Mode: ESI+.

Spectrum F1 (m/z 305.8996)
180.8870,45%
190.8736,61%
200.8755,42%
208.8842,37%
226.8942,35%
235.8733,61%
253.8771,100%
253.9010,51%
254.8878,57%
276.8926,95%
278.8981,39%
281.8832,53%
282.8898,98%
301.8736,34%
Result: Likely inorganic or metal-containing ion. RT 13.6 min.

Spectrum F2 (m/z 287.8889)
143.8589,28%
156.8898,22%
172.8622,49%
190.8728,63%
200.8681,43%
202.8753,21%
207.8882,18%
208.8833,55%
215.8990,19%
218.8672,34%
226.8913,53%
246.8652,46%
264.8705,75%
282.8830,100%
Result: Likely inorganic or metal-containing ion. RT 13.7 min.

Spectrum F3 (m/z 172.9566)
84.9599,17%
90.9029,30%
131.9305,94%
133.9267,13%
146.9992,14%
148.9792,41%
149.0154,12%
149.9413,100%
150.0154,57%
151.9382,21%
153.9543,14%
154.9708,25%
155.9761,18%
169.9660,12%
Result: Likely inorganic or metal-containing ion. RT 13.8 min.

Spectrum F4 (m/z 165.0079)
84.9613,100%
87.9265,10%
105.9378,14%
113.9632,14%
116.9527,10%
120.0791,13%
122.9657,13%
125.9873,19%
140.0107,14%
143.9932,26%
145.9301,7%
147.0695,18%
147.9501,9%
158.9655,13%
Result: Likely inorganic or metal-containing ion. RT 13.9 min.

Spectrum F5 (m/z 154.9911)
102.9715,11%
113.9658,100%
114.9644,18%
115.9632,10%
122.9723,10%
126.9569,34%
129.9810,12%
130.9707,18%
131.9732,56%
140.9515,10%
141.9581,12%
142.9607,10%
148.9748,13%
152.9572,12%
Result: Likely inorganic or metal-containing ion. RT 13.9 min.

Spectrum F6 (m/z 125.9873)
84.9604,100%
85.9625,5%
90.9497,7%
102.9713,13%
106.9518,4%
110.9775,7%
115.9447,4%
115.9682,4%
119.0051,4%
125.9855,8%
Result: Likely inorganic or metal-containing ion. A better scan would help confirm this. RT 14.0 min.

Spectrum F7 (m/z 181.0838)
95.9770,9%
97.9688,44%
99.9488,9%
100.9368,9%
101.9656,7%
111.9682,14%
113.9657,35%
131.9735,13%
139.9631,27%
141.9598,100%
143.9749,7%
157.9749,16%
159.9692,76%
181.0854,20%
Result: Likely inorganic or metal-containing ion. RT 14.6 min.

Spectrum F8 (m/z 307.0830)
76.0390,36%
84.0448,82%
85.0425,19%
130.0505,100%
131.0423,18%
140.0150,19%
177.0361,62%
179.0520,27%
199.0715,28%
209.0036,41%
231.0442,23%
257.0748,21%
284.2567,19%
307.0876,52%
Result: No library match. No formula scored well. RT 14.6 min.

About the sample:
Mass spectrometer: maXis 4G
Study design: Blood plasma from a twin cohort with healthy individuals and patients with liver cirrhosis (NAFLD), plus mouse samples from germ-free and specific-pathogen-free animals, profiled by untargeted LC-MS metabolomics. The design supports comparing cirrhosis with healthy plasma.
This injection: run type: blank
Study: Nobel twin study blood plasma
Accession: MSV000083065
